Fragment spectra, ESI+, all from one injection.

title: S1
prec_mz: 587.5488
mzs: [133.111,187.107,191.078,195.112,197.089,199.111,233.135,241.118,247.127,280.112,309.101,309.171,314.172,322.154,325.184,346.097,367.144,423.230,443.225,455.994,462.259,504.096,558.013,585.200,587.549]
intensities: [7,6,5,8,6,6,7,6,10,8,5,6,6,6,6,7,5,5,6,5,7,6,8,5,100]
Tentative composition C36H72N2NaO2+. Another ion of the same compound would help confirm this. RT = 8.9 min

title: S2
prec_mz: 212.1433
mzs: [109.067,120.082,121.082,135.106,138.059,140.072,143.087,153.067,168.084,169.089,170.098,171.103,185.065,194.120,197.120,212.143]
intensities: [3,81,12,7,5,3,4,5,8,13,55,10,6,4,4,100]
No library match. No confident formula. Neutral losses: C3H6 to 170.098. Fragments with one fitting formula: 170.098 C12H12N+. RT = 8.8 min

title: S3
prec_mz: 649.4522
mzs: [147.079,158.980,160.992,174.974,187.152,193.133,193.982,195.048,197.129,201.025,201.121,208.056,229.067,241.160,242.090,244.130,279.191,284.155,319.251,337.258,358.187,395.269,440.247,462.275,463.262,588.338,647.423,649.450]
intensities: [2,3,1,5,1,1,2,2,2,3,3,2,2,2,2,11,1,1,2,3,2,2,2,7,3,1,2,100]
Tentative composition C32H66NaO11+. Another ion of the same compound would help confirm this. RT = 9.0 min

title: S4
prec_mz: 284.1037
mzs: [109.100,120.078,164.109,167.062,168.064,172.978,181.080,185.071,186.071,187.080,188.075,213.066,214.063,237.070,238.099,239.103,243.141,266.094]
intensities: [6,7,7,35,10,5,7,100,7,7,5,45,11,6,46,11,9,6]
Ion C15H14N3O3+, likely [M+H]+ of C15H13N3O3; structure open. This scan alone may not settle the call. (p = 0.70). RT = 8.2 min.
Chance of each structure for C15H13N3O3 [M+H]+: 2-(9H-pyrido[3,4-b]indole-3-carbonylamino)propanoic acid, CC(NC(=O)c1cc2c(cn1)[nH]c1ccccc12)C(=O)O, p=0.18; CC(NC(=O)c1nccc2c1[nH]c1ccccc12)C(=O)O (in silico), p=0.09; other, p=0.73
Peak assignments: 185.071 C11H9N2O+ loss of C4H5NO2; 213.066 C12H9N2O2+ loss of C3H5NO; 238.099 C14H12N3O+ loss of CH2O2; 266.094 C15H12N3O2+ loss of H2O

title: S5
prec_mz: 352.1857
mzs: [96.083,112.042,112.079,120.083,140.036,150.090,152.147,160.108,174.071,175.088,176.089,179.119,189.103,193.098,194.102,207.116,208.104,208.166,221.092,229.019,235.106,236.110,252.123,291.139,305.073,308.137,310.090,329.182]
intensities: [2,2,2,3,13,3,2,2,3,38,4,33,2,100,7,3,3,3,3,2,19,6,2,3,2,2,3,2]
Tentative composition C17H26N3O5+. (p = 0.79). RT = 7.4 min.
Peak assignments: 140.036 C6H6NO3+; 175.088 C10H11N2O+ loss of C7H15NO4; 179.119 C10H15N2O+ loss of C7H11NO4; 193.098 C10H13N2O2+ loss of C7H13NO3

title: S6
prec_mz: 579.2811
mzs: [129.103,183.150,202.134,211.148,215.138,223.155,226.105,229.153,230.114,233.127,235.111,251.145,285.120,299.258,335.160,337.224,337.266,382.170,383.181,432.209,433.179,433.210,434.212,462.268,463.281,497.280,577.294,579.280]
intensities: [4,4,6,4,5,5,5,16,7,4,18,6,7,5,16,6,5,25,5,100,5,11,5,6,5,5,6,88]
Tentative composition C29H40N4NaO7+. Another ion of the same compound would help confirm this. RT = 7.4 min

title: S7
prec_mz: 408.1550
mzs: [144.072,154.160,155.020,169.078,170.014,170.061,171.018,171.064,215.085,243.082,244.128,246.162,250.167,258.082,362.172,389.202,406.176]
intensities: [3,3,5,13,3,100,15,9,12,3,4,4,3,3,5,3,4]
Ion C22H22N3O5+, likely [M+H]+ of C22H21N3O5; structure open. This scan alone may not settle the call. (p = 0.75). RT = 8.4 min.
Peak assignments: 169.078 C11H9N2+; 170.061 C11H8NO+; 171.018 C6H5NO5+•

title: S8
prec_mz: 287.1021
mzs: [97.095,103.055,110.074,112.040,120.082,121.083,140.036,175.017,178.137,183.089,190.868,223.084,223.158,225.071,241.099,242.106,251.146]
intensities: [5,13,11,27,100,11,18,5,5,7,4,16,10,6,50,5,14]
[M+H]+ of C15H14N2O4; best candidate, uncertain: O=C(NC(Cc1ccccc1)C(=O)O)c1ncccc1O. Class: Carboxylic acids and derivatives. (p = 0.57). RT = 8.5 min.
Chance of each structure for C15H14N2O4 [M+H]+: O=C(NC(Cc1ccccc1)C(=O)O)c1ncccc1O, p=0.57; other, p=0.43
Peak assignments: 103.055 C8H7+ loss of C7H8N2O4; 112.040 C5H6NO2+ loss of C10H9NO2; 120.082 C8H10N+ loss of C7H5NO4; 241.099 C14H13N2O2+ loss of CH2O2

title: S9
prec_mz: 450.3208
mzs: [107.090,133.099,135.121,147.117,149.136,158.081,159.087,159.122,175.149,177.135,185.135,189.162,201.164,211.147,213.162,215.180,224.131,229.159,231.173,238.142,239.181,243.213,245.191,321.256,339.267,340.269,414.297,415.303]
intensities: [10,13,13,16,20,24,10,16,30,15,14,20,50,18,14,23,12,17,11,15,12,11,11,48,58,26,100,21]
Tentative composition C26H44NO5+. Another ion of the same compound would help confirm this. RT = 8.5 min

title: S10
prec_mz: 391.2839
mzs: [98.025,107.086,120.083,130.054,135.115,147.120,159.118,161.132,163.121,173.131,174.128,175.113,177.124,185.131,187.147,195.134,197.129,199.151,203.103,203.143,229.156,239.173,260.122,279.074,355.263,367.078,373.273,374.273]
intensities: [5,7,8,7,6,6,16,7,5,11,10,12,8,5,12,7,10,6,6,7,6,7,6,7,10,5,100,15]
Ion formula C24H39O4+; adduct and structure open. RT = 7.7 min

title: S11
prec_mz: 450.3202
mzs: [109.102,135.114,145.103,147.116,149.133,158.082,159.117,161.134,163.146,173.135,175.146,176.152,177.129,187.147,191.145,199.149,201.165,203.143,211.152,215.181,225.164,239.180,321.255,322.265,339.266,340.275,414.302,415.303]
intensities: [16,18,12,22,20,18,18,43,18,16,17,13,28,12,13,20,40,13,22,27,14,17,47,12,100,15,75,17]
Ion formula C26H44NO5+; adduct and structure open. RT = 7.4 min

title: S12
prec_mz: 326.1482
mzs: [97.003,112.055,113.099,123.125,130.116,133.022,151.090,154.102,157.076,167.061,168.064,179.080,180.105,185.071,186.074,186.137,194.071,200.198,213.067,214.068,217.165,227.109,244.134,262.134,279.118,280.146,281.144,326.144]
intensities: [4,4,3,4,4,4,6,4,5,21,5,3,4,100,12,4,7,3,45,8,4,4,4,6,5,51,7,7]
Ion C18H20N3O3+, likely [M+H]+ of C18H19N3O3; structure open. This scan alone may not settle the call. (p = 0.81). RT = 8.9 min.
Chance of each structure for C18H19N3O3 [M+H]+: CCC(C)C(NC(=O)c1cc2c(cn1)[nH]c1ccccc12)C(=O)O, p=0.09; CCC(C)C(NC(=O)c1nccc2c1[nH]c1ccccc12)C(=O)O (in silico), p=0.08; CC(C)CC(NC(=O)c1cc2c(cn1)[nH]c1ccccc12)C(=O)O, p=0.04; other, p=0.79
Peak assignments: 157.076 C10H9N2+ loss of C8H11NO3; 167.061 C11H7N2+ loss of C7H13NO3; 194.071 C12H8N3+ loss of C6H12O3; 213.067 C12H9N2O2+ loss of C6H11NO; 244.134 C15H18NO2+ loss of C3H2N2O; 262.134 C17H16N3+ loss of CH2O2 + H2O; 280.146 C17H18N3O+ loss of CH2O2

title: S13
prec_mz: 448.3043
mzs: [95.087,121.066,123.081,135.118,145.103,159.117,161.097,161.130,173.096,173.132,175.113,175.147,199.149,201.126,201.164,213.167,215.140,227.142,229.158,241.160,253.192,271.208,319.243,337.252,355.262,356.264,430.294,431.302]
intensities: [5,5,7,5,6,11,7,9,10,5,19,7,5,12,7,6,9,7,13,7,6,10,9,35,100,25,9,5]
Ion formula C26H42NO5+; adduct and structure open. This scan alone may not settle the call. RT = 7.7 min

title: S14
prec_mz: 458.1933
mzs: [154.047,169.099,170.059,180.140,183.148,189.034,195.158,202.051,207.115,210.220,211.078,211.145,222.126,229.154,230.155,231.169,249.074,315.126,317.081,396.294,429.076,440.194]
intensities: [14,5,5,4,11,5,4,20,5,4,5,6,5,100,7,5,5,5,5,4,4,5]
Tentative composition C20H32N3O7S+. (p = 0.60). RT = 8.1 min.
Peak assignments: 169.099 C8H13N2O2+; 180.140 C11H18NO+; 202.051 C11H8NO3+; 211.145 C11H19N2O2+; 229.154 C11H21N2O3+; 317.081 C12H17N2O6S+ loss of C8H15NO

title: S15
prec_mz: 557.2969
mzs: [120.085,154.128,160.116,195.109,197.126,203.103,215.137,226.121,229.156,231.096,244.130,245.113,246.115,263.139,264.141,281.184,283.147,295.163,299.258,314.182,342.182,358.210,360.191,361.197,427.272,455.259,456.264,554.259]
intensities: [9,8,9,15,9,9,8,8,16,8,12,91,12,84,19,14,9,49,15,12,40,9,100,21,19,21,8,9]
Ion C29H41N4O7+, likely [M+H]+ of C29H40N4O7; structure open. Class: Polypeptides. This scan alone may not settle the call. (p = 0.89). RT = 7.4 min.
Peak assignments: 195.109 C5H15N4O4+; 197.126 C5H17N4O4+; 203.103 C8H15N2O4+; 229.156 C11H21N2O3+; 244.130 C10H18N3O4+; 245.113 C10H17N2O5+; 263.139 C14H19N2O3+; 281.184 C10H25N4O5+; 283.147 C17H19N2O2+; 295.163 C10H23N4O6+; 342.182 C19H24N3O3+

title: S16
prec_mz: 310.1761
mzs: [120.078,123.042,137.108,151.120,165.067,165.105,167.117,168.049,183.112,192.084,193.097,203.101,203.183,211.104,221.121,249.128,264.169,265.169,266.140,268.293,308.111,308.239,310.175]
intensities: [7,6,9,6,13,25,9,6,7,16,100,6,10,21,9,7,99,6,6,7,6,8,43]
Ion formula C15H24N3O4+; adduct and structure open. This scan alone may not settle the call. RT = 8.4 min

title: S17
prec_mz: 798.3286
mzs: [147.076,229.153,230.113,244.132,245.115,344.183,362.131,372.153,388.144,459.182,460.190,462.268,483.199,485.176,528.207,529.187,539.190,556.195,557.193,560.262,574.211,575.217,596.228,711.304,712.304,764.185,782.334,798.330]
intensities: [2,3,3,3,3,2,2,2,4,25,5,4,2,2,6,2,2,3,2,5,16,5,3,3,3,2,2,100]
Ion C35H49N7NaO13+, likely [M+Na]+ of C35H49N7O13; structure open. Class: Polypeptides. Another ion of the same compound would help confirm this. (p = 0.87). RT = 7.8 min.
Peak assignments: 147.076 C5H11N2O3+; 229.153 C9H22N2NaO3+; 711.304 C34H43N6O11+ loss of CH6NNaO2; 798.330 precursor

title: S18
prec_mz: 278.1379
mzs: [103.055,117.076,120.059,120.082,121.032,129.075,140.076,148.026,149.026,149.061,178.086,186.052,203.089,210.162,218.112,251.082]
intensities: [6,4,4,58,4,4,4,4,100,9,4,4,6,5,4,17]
Tentative composition C15H20NO4+. This scan alone may not settle the call. RT = 8.7 min

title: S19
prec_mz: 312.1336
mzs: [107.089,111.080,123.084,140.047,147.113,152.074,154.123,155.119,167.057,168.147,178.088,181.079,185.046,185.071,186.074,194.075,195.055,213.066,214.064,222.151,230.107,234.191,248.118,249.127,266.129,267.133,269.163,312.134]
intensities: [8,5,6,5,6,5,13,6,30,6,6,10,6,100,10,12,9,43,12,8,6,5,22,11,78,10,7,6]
[M+H]+ of C17H17N3O3; best candidate, uncertain: CC(C)C(NC(=O)c1cc2c(cn1)[nH]c1ccccc12)C(=O)O. (p = 0.55). RT = 8.7 min.
Chance of each structure for C17H17N3O3 [M+H]+: CC(C)C(NC(=O)c1cc2c(cn1)[nH]c1ccccc12)C(=O)O, p=0.55; CC(C)C(NC(=O)c1nccc2c1[nH]c1ccccc12)C(=O)O (in silico), p=0.05; other, p=0.40
Peak assignments: 111.080 C7H11O+; 140.047 C5H6N3O2+ loss of C12H12O; 178.088 C10H12NO2+ loss of C7H6N2O; 185.071 C11H9N2O+ loss of C6H9NO2; 213.066 C12H9N2O2+ loss of C5H9NO; 214.064 C13H10O3+•; 248.118 C16H14N3+ loss of CH2O2 + H2O; 249.127 C16H15N3+•; 266.129 C16H16N3O+ loss of CH2O2; 312.134 precursor

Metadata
Species: Cutibacterium acnes
Mass spectrometer: maXis
Material: culture supernatant XAD16 extract
Method: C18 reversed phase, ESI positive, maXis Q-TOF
Strain: KPA171202
Treatment: monoculture
Medium: BHI liquid medium
Setting: anaerobic culture
Title: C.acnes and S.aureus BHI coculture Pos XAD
